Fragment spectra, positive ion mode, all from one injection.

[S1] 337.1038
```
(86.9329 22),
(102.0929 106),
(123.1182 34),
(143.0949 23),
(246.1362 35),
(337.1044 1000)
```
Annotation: Ion formula probably C18H18NaO5+. Another ion of the same compound would help confirm this. RT 137 s.

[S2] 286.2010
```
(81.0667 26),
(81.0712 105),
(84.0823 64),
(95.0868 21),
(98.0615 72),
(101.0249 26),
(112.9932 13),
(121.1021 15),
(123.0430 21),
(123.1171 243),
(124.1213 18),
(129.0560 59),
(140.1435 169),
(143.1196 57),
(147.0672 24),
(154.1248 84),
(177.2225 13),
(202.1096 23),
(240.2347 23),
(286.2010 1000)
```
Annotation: Ion formula C15H28NO4+; adduct and structure open. A better scan would help confirm this. Confidence 0.97. RT 138 s.
Annotated peaks: 95.0868 C7H11+; 121.1021 C9H13+; 123.1171 C9H15+; 129.0560 C6H9O3+; 140.1435 C9H18N+; 286.2010 C15H28NO4+ (precursor)

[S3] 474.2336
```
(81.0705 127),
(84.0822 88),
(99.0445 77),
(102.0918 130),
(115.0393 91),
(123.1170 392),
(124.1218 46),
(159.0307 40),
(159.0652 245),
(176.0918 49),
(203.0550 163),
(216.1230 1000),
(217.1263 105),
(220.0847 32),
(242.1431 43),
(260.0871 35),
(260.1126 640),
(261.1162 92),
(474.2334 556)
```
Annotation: Ion formula probably C22H36NO10+. Confidence 0.70. RT 142 s.
Annotated peaks: 81.0705 C6H9+; 99.0445 C5H7O2+; 102.0918 C5H12NO+; 115.0393 C5H7O3+; 123.1170 C9H15+; 159.0652 C7H11O4+; 176.0918 C7H14NO4+; 203.0550 C8H11O6+; 216.1230 C10H18NO4+; 260.1126 C11H18NO6+; 474.2334 C22H36NO10+ (precursor)

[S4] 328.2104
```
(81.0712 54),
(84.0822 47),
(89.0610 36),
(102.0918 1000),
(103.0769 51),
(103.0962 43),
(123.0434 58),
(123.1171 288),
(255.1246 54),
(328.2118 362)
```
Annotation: Small ions: 123.1171 C9H15+, 102.0918 C5H12NO+. Candidate ion formulas, none certain: C17H30NO5+ (52% of fragment height). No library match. RT 142 s.

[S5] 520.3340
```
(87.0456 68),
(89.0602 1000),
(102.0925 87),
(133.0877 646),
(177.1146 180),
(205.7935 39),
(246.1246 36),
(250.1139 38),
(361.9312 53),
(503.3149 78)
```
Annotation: Ion formula C22H50NO12+; adduct and structure open. Likely class: Organooxygen compounds. A better scan would help confirm this. Confidence 0.92. RT 143 s.
Annotated peaks: 89.0602 C4H9O2+; 177.1146 C11H15NO+•

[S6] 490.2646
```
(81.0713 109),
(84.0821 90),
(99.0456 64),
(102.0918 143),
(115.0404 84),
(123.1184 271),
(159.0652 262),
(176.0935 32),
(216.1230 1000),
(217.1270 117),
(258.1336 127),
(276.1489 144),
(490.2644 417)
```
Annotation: Ion formula probably C23H40NO10+. A better scan would help confirm this. Confidence 0.80. RT 144 s.
Annotated peaks: 102.0918 C5H12NO+; 159.0652 C7H11O4+; 216.1230 C10H18NO4+; 258.1336 C12H20NO5+; 490.2644 C23H40NO10+ (precursor)

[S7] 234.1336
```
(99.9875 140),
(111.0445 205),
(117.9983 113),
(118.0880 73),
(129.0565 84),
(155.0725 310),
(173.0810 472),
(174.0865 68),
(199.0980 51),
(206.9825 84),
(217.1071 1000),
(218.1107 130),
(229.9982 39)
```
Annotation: Ion formula probably C10H20NO5+. A better scan would help confirm this. Confidence 0.89. RT 145 s.
Annotated peaks: 111.0445 C6H7O2+; 173.0810 C8H13O4+ (C2H7NO lost); 199.0980 C10H15O4+ (H2O + NH3 lost); 217.1071 C10H17O5+ (NH3 lost)

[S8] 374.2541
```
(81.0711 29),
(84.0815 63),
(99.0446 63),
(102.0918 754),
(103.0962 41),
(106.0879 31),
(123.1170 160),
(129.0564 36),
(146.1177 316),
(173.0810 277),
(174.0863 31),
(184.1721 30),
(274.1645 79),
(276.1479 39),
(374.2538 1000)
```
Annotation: Ion C19H36NO6+, likely [M+H]+ of C19H35NO6; structure open. Confidence 0.84. RT 146 s.
Annotated peaks: 84.0815 C5H10N+; 99.0446 C5H7O2+; 102.0918 C5H12NO+; 123.1170 C9H15+; 146.1177 C7H16NO2+; 173.0810 C8H13O4+; 274.1645 C13H24NO5+; 374.2538 C19H36NO6+ (precursor)
Possible structures for C19H35NO6 [M+H]+ (probability): CCOC(=O)CCC(=O)OCCOCCN1C(C)(C)CC(O)CC1(C)C (in silico) (0.09); CCOC(=O)CCC(=O)OC(C)C1C(O)CC(C)(C)N(CCO)C1(C)C (0.04); none of these (0.87)

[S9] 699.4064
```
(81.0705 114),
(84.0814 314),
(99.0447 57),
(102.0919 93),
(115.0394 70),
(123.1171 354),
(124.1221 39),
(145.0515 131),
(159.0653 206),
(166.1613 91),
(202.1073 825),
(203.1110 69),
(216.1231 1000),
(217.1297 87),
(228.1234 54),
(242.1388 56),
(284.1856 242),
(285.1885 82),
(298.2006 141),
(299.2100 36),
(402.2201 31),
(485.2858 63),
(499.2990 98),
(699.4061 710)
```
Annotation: Small ions: 145.0515 C7H5N4+, 123.1171 C9H15+, 115.0394 C5H7O3+, 102.0919 C5H12NO+, 99.0447 C5H7O2+, 84.0814 C5H10N+, 81.0705 C6H9+. No formula scored well. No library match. RT 146 s.

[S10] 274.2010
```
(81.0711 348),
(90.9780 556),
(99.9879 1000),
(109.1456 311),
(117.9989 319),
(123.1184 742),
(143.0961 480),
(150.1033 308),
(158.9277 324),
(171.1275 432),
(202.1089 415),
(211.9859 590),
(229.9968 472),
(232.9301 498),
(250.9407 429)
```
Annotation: Ion formula probably C14H28NO4+. A better scan would help confirm this. RT 147 s.

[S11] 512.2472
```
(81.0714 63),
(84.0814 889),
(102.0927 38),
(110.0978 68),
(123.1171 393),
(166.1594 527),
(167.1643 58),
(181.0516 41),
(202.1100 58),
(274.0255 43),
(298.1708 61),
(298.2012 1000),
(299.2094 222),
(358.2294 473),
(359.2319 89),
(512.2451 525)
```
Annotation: Small ions: 166.1594 C11H20N+, 123.1171 C9H15+, 84.0814 C5H10N+. No formula scored well. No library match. RT 147 s.

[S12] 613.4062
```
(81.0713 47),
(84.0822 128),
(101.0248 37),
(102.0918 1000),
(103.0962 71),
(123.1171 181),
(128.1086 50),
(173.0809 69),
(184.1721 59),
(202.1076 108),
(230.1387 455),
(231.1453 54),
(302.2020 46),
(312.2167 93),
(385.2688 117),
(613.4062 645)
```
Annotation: Ion C32H57N2O9+, likely [M+H]+ of C32H56N2O9; structure open. Confidence 0.75. RT 148 s.
Annotated peaks: 102.0918 C5H12NO+; 123.1171 C9H15+; 173.0809 C8H13O4+; 202.1076 C9H16NO4+; 230.1387 C11H20NO4+; 312.2167 C17H30NO4+; 613.4062 C32H57N2O9+ (precursor)
Possible structures for C32H56N2O9 [M+H]+ (probability): CCOC(=O)CCC(=O)OCCN1C(C)(C)CC(OC(=O)CCC(=O)OC2CC(C)(C)N(CCO)C(C)(C)C2)CC1(C)C (in silico) (0.16); none of these (0.84)

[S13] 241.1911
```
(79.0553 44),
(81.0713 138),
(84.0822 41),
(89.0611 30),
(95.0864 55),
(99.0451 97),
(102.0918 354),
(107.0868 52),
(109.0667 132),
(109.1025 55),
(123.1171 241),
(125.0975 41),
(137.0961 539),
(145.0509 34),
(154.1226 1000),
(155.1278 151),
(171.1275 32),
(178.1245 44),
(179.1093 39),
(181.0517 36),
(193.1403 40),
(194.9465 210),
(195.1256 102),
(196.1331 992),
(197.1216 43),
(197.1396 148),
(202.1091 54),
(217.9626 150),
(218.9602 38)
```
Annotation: Ion formula probably C13H25N2O2+. Confidence 0.88. RT 148 s.
Annotated peaks: 79.0553 C6H7+; 95.0864 C7H11+; 99.0451 C5H7O2+; 102.0918 C5H12NO+; 107.0868 C8H11+; 109.1025 C8H13+; 123.1171 C9H15+; 125.0975 C8H13O+; 137.0961 C9H13O+; 154.1226 C9H16NO+ (C4H9NO lost); 195.1256 C11H17NO2+•; 196.1331 C11H18NO2+ (C2H7N lost)

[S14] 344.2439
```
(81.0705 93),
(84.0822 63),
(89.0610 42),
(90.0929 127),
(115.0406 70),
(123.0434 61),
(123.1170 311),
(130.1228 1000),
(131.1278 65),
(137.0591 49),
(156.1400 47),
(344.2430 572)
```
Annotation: Ion formula probably C18H34NO5+. The call may need more than this one scan. Confidence 0.70. RT 150 s.
Annotated peaks: 81.0705 C6H9+; 123.1170 C9H15+; 130.1228 C7H16NO+; 344.2430 C18H34NO5+ (precursor)
Possible structures for C18H33NO5 [M+H]+ (probability): CC(C)OC(=O)CCC(=O)OCCN1C(C)(C)CC(O)CC1(C)C (in silico) (0.05); COC(C)C(=O)CCC(=O)OCCN1C(C)(C)CC(O)CC1(C)C (0.04); CCCOC(=O)CCC(=O)OCCN1C(C)(C)CC(O)CC1(C)C (in silico) (0.03); none of these (0.88)

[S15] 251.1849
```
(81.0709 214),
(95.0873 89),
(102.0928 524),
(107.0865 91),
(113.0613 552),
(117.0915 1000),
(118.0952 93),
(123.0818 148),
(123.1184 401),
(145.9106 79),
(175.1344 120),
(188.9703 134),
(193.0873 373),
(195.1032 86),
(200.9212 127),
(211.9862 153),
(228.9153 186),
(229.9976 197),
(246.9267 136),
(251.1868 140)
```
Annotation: Ion formula probably C12H27O5+. RT 150 s.

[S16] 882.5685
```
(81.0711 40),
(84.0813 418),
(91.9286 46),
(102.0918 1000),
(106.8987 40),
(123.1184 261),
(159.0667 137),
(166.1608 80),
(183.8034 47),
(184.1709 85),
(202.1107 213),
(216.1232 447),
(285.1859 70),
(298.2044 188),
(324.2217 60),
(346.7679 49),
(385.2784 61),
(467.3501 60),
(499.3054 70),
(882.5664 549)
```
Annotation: Small ions: 102.0918 C5H12NO+, 84.0813 C5H10N+. No formula scored well. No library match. RT 151 s.

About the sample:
Listed for the study as a whole: Homo sapiens, environmental samples
Acquired on: Orbitrap (Q-Exactive)
Preparation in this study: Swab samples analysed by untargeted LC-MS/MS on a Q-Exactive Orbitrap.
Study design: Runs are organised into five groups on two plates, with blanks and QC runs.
This injection: material: swab
MassIVE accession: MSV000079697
